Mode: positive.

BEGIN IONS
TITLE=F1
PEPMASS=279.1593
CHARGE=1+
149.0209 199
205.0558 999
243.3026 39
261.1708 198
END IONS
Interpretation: Composition C16H23O4+; not identified further. A better scan would help confirm this. Much of the strong signal is not assigned to this ion. Retention 5.4 min.

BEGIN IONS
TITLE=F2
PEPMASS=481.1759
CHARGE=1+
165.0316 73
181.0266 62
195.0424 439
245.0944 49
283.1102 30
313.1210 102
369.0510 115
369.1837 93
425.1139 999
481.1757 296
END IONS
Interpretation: Neutral losses: C4H8 to 425.1139. Ranked ion formulas (unconfirmed): C20H35O9P2+ (100% of fragment height); C25H31NaO6P+ (100% of fragment height). Retention 5.4 min.

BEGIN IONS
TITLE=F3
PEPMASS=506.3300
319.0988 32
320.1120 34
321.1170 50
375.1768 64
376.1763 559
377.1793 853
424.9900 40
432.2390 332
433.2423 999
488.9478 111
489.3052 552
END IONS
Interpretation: Ion formula probably C29H47NO4P+. What was isolated is the M+2 isotope of that ion. Retention 5.5 min.

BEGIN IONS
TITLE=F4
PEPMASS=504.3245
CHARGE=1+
319.1103 56 C17H20O4P+
375.1731 999 C21H28O4P+
431.2353 742 C25H36O4P+ (C4H11N lost)
487.2985 222 C29H44O4P+ (NH3 lost)
END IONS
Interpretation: Ion formula probably C29H47NO4P+. Retention 5.6 min.
Chance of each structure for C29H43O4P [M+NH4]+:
CC(C)(C)c1cc2c(c(C(C)(C)C)c1)OP(=O)(O)Oc1c(cc(C(C)(C)C)cc1C(C)(C)C)C2: 0.47
other: 0.53

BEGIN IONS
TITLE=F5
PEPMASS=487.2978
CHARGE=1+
319.1102 183 C17H20O4P+
375.1731 999 C21H28O4P+
431.2356 150 C25H36O4P+ (C4H8 lost)
END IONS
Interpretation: Tentatively CC(C)(C)c1cc2c(c(C(C)(C)C)c1)OP(=O)(O)Oc1c(cc(C(C)(C)C)cc1C(C)(C)C)C2 (C29H43O4P, [M+H]+). Likely class: Organic phosphoric acids and derivatives. Retention 5.9 min.
Chance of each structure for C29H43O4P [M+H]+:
CC(C)(C)c1cc2c(c(C(C)(C)C)c1)OP(=O)(O)Oc1c(cc(C(C)(C)C)cc1C(C)(C)C)C2: 0.54
CC(C)(C)c1ccc2c(C(C)(C)C)c1Cc1c(C(C)(C)C)ccc(c1C(C)(C)C)OP(=O)(O)O2: 0.04
COP1(=O)Oc2c(cc(C(C)(C)C)cc2C(C)(C)C)-c2cc(C(C)(C)C)cc(C(C)(C)C)c2O1: 0.04
CC(C)(C)c1cc2c(c(C(C)(C)C)c1)Cc1c(cc(C(C)(C)C)cc1C(C)(C)C)OP(=O)(O)O2: 0.04
other: 0.34

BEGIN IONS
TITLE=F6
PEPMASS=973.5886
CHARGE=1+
263.0772 36
319.1418 83
375.1971 477 C25H27O3+
431.2400 411
487.2920 999
487.9863 30
END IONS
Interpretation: Ion formula probably C58H87O8P2+. A better scan would help confirm this. Retention 5.9 min.
Chance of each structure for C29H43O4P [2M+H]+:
CC(C)(C)c1cc2c(c(C(C)(C)C)c1)OP(=O)(O)Oc1c(cc(C(C)(C)C)cc1C(C)(C)C)C2: 0.30
other: 0.70

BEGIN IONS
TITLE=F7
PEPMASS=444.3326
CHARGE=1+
121.0650 324 C8H9O+
133.0863 506
147.0808 67 C10H11O+
165.0915 513 C10H13O2+
177.1126 106
209.1178 247 C12H17O3+
227.1283 75 C12H19O4+
233.1906 169 C16H25O+ (*CCOc1ccc(C(C)(C)CC(C)(C)C)cc1)
271.1548 62 C14H23O5+
277.2170 297
315.1812 999 C16H27O6+ (*c1ccc(OCCOCCOCCOCCOCCO)cc1)
321.2433 34
427.3065 101 C24H43O6+ (NH3 lost)
END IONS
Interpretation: [M+NH4]+ of C24H42O6, probably CC(C)(C)CC(C)(C)c1ccc(OCCOCCOCCOCCOCCO)cc1. Likely class: Benzene and substituted derivatives. Retention 6.0 min.
Chance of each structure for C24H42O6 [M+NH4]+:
CC(C)(C)CC(C)(C)c1ccc(OCCOCCOCCOCCOCCO)cc1: 0.71
CCCCCC(C)(C)c1ccc(OCCOCCOCCOCCOCCO)cc1: 0.04
other: 0.25

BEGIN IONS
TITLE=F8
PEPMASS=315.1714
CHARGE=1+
121.0650 131 C8H9O+
165.0915 40
203.0472 567 C8H12O4P+
259.1099 999 C12H20O4P+ (C4H8 lost)
END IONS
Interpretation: C16H28O4P+; most likely C16H27O4P as [M+H]+. No structure assigned. Retention 6.1 min.

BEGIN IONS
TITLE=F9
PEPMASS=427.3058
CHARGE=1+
93.0698 39
121.0650 999 C8H9O+
133.0862 866
147.0808 170 C10H11O+
165.0914 871 C10H13O2+
177.1126 125
209.1177 301 C12H17O3+
227.1281 79 C12H19O4+
233.1905 457 C16H25O+
271.1547 83 C14H23O5+
277.2169 474 C18H29O2+
315.1809 473 C16H27O6+
END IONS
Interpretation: Tentatively CC(C)(C)CC(C)(C)c1ccc(OCCOCCOCCOCCOCCO)cc1 (C24H42O6, [M+H]+). Likely class: Benzene and substituted derivatives. Retention 6.1 min.
Chance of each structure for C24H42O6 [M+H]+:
CC(C)(C)CC(C)(C)c1ccc(OCCOCCOCCOCCOCCO)cc1: 0.69
CCCCCC(C)(C)c1ccc(OCCOCCOCCOCCOCCO)cc1: 0.04
other: 0.27

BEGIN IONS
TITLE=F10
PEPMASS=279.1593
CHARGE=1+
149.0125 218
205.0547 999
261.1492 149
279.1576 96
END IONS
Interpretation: Composition C16H23O4+; not identified further. A better scan would help confirm this. Much of the strong signal is not assigned to this ion. Retention 6.2 min.

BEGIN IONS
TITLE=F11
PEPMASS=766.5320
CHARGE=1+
117.0911 31
121.0650 175 C8H9O+
131.0706 101 C6H11O3+
133.0863 999 C6H13O3+
135.0806 37
147.0808 168 C10H11O+
149.0965 87 C10H13O+
163.1121 60 C11H15O+
165.0914 189 C10H13O2+
175.0968 60 C8H15O4+
177.1125 233 C8H17O4+
191.1071 63 C12H15O2+
193.1227 48 C12H17O2+
209.1176 73 C12H17O3+
211.1335 31
247.2062 681 C17H27O+
273.2223 97 C19H29O+
289.2534 48 C20H33O+
291.2327 873 C19H31O2+
335.2588 30
END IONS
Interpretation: Tentatively CCCCCCCCCc1ccc(OCCOCCOCCOCCOCCOCCOCCOCCOCCOCCOCCOCCO)cc1 or a related isomer (C39H72O13, [M+NH4]+). Likely class: Phenol ethers. Retention 6.2 min.
Chance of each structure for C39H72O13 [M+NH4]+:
CCCCCCCCCc1ccc(OCCOCCOCCOCCOCCOCCOCCOCCOCCOCCOCCOCCO)cc1: 0.36
CCC(C)CCC(CC)c1ccc(OCCOCCOCCOCCOCCOCCOCCOCCOCCOCCOCCOCCO)cc1: 0.04
CCCCCCC(C)(C)c1ccc(OCCOCCOCCOCCOCCOCCOCCOCCOCCOCCOCCOCCO)cc1: 0.03
other: 0.57

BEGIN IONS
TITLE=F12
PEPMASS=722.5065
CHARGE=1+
121.0650 191 C8H9O+
131.0706 86 C6H11O3+
133.0863 999 C6H13O3+
135.0807 32
147.0809 164 C10H11O+
149.0966 82 C10H13O+
163.1123 54 C11H15O+
165.0915 190 C10H13O2+
175.0971 50 C8H15O4+
177.1126 224 C8H17O4+
191.1072 63 C12H15O2+
193.1228 46 C12H17O2+
209.1177 81 C12H17O3+
247.2063 654 C17H27O+
273.2221 86 C19H29O+
289.2536 42 C20H33O+
291.2328 856 C19H31O2+
317.2483 31
335.2592 39
END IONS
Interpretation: Tentatively CCCCCCCCCc1ccc(OCCOCCOCCOCCOCCOCCOCCOCCOCCOCCOCCO)cc1 or a related isomer (C37H68O12, [M+NH4]+). Likely class: Phenol ethers. Retention 6.3 min.
Chance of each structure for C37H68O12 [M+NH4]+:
CCCCCCCCCc1ccc(OCCOCCOCCOCCOCCOCCOCCOCCOCCOCCOCCO)cc1: 0.39
CCCCCCC(C)(C)c1ccc(OCCOCCOCCOCCOCCOCCOCCOCCOCCOCCOCCO)cc1: 0.05
CCC(C)CCC(CC)c1ccc(OCCOCCOCCOCCOCCOCCOCCOCCOCCOCCOCCO)cc1: 0.05
CCCCCC(C)(CC)c1ccc(OCCOCCOCCOCCOCCOCCOCCOCCOCCOCCOCCO)cc1: 0.04
other: 0.47

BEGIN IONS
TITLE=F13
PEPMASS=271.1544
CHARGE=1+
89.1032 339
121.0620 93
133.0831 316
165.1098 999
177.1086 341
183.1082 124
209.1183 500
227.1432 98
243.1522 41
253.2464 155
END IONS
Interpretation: Composition C14H23O5+; not identified further. A better scan would help confirm this. Much of the strong signal is not assigned to this ion. Retention 6.3 min.

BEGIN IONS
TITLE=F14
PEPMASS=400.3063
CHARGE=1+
121.0649 343 C8H9O+
133.0863 212
165.0914 379 C10H13O2+
177.1122 48
183.1019 46 C10H15O3+
209.1178 167 C12H17O3+
271.1546 999 C14H23O5+
277.2169 90
END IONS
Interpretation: Tentatively Triton X-45(n=4), CC(C)(C)CC(C)(C)c1ccc(OCCOCCOCCOCCO)cc1 (C22H38O5, [M+NH4]+). Retention 6.3 min.
Chance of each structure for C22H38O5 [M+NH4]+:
Triton X-45(n=4), CC(C)(C)CC(C)(C)c1ccc(OCCOCCOCCOCCO)cc1: 0.64
CCCCCC(C)(C)c1ccc(OCCOCCOCCOCCO)cc1: 0.04
other: 0.32

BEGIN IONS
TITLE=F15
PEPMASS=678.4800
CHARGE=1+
121.0650 193 C8H9O+
131.0707 74 C6H11O3+
133.0863 999 C6H13O3+
147.0809 156 C10H11O+
149.0965 81 C10H13O+
163.1122 49 C11H15O+
165.0915 241 C10H13O2+
167.1071 30
175.0969 46 C8H15O4+
177.1125 238 C8H17O4+
191.1070 58 C12H15O2+
193.1228 42 C12H17O2+
209.1178 89 C12H17O3+
211.1334 33
221.1397 38
247.2063 618 C17H27O+
273.2220 84 C19H29O+
289.2535 43 C20H33O+
291.2327 889 C19H31O2+
335.2591 43 C21H35O3+
END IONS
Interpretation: Tentatively CCCCCCCCCc1ccc(OCCOCCOCCOCCOCCOCCOCCOCCOCCOCCO)cc1 or a related isomer (C35H64O11, [M+NH4]+). Likely class: Phenol ethers. Retention 6.3 min.
Chance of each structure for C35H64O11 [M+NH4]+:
CCCCCCCCCc1ccc(OCCOCCOCCOCCOCCOCCOCCOCCOCCOCCO)cc1: 0.34
CC(C)CC(C)CC(C)c1ccc(OCCOCCOCCOCCOCCOCCOCCOCCOCCOCCO)cc1: 0.06
CCC(C)CCC(CC)c1ccc(OCCOCCOCCOCCOCCOCCOCCOCCOCCOCCO)cc1: 0.06
CCCCCCC(C)(C)c1ccc(OCCOCCOCCOCCOCCOCCOCCOCCOCCOCCO)cc1: 0.04
CC(C)CCCCCCc1ccc(OCCOCCOCCOCCOCCOCCOCCOCCOCCOCCO)cc1: 0.03
other: 0.47

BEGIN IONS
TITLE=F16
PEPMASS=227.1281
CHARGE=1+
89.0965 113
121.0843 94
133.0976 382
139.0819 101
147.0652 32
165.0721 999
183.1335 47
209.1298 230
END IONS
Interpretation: Composition C12H19O4+; not identified further. A better scan would help confirm this. Much of the strong signal is not assigned to this ion. Retention 6.4 min.

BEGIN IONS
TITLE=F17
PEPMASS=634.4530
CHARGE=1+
121.0650 221 C8H9O+
131.0706 62 C6H11O3+
133.0863 999 C6H13O3+
147.0809 140 C10H11O+
149.0966 75 C10H13O+
163.1122 55 C11H15O+
165.0915 295 C10H13O2+
175.0970 39
177.1126 240 C8H17O4+
191.1072 58 C12H15O2+
193.1227 39
209.1177 122 C12H17O3+
221.1394 36
247.2063 579 C17H27O+
273.2222 79 C19H29O+
289.2533 39
291.2327 899 C19H31O2+
335.2588 62 C21H35O3+
END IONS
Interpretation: Tentatively Nonoxynol-9, CCCCCCCCCc1ccc(OCCOCCOCCOCCOCCOCCOCCOCCOCCO)cc1 (C33H60O10, [M+NH4]+). Likely class: Phenol ethers. Retention 6.4 min.
Chance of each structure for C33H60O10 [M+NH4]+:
Nonoxynol-9, CCCCCCCCCc1ccc(OCCOCCOCCOCCOCCOCCOCCOCCOCCO)cc1: 0.52
CCC(C)CCC(CC)c1ccc(OCCOCCOCCOCCOCCOCCOCCOCCOCCO)cc1: 0.07
CCC(C)CC(C)(CC)c1ccc(OCCOCCOCCOCCOCCOCCOCCOCCOCCO)cc1: 0.06
CCCCCCC(C)(C)c1ccc(OCCOCCOCCOCCOCCOCCOCCOCCOCCO)cc1: 0.05
other: 0.30

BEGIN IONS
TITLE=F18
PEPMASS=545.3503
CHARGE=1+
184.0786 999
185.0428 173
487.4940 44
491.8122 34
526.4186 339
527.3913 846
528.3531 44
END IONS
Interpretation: Ion formula probably C31H50N2O4P+. This ion alone may not settle the call. Much of the strong signal is not assigned to this ion. Retention 6.4 min.

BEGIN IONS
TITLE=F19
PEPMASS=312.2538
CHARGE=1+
95.0492 75 C6H7O+
121.0651 306 C8H9O+
165.0914 186 C10H13O2+
183.1021 999 C10H15O3+
END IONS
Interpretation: Tentatively NP-40, CC(C)(C)CC(C)(C)c1ccc(OCCOCCO)cc1 (C18H30O3, [M+NH4]+). Retention 6.4 min.
Chance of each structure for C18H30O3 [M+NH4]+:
NP-40, CC(C)(C)CC(C)(C)c1ccc(OCCOCCO)cc1: 0.50
other: 0.50

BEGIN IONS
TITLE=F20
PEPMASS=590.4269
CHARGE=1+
121.0650 261 C8H9O+
131.0706 51 C6H11O3+
133.0863 999
147.0808 144 C10H11O+
149.0965 71 C10H13O+
163.1122 44 C11H15O+
165.0915 358 C10H13O2+
177.1126 238
191.1073 58 C12H15O2+
193.1229 34
209.1178 154 C12H17O3+
211.1335 33
221.1393 34
247.2063 583 C17H27O+
273.2221 70 C19H29O+
291.2327 927 C19H31O2+
335.2589 62
447.2602 65 C22H39O9+
573.4002 32
END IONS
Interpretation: Tentatively CCCCCCCCCc1ccc(OCCOCCOCCOCCOCCOCCOCCOCCO)cc1 or a related isomer (C31H56O9, [M+NH4]+). Retention 6.5 min.
Chance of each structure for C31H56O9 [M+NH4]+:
CCCCCCCCCc1ccc(OCCOCCOCCOCCOCCOCCOCCOCCO)cc1: 0.32
CCCCCCC(C)(C)c1ccc(OCCOCCOCCOCCOCCOCCOCCOCCO)cc1: 0.06
CCC(C)CCC(CC)c1ccc(OCCOCCOCCOCCOCCOCCOCCOCCO)cc1: 0.04
CCCCC(CCCC)c1ccc(OCCOCCOCCOCCOCCOCCOCCOCCO)cc1: 0.04
CCCCCC(C)(CC)c1ccc(OCCOCCOCCOCCOCCOCCOCCOCCO)cc1: 0.03
other: 0.51

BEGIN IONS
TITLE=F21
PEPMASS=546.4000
103.0392 67 C4H7O3+
121.0652 256 C8H9O+
131.0708 35
133.0865 999
147.0811 109 C10H11O+
149.0966 48 C10H13O+
165.0917 454 C10H13O2+
177.1128 293
184.0741 116 C9H12O4+•
185.0776 42
191.1074 58 C12H15O2+
209.1181 263 C12H17O3+
211.1338 32
221.1396 58
247.2067 400 C17H27O+
273.2225 67 C19H29O+
291.2332 864 C19H31O2+
315.1814 75 C16H27O6+
335.2594 114
359.2079 69 C18H31O7+
403.2345 346 C20H35O8+
529.3755 170 C29H53O8+ (NH3 lost)
END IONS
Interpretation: Tentatively CCCCCCCCCc1ccc(OCCOCCOCCOCCOCCOCCOCCO)cc1 or a related isomer (C29H52O8, [M+NH4]+). Retention 6.5 min.
Chance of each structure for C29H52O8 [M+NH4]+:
CCCCCCCCCc1ccc(OCCOCCOCCOCCOCCOCCOCCO)cc1: 0.21
CCCCCCC(C)(C)c1ccc(OCCOCCOCCOCCOCCOCCOCCO)cc1: 0.17
other: 0.62

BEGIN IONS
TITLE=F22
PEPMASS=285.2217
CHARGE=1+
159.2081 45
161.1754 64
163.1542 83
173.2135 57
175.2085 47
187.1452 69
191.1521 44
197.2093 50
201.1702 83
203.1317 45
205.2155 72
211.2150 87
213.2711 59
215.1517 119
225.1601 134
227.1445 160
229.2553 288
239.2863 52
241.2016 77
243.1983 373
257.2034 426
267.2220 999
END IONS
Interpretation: Composition C20H29O+; not identified further. A better scan would help confirm this. Much of the strong signal is not assigned to this ion. Retention 6.6 min.

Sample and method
Instrument: LTQ Velos ETD
Sample: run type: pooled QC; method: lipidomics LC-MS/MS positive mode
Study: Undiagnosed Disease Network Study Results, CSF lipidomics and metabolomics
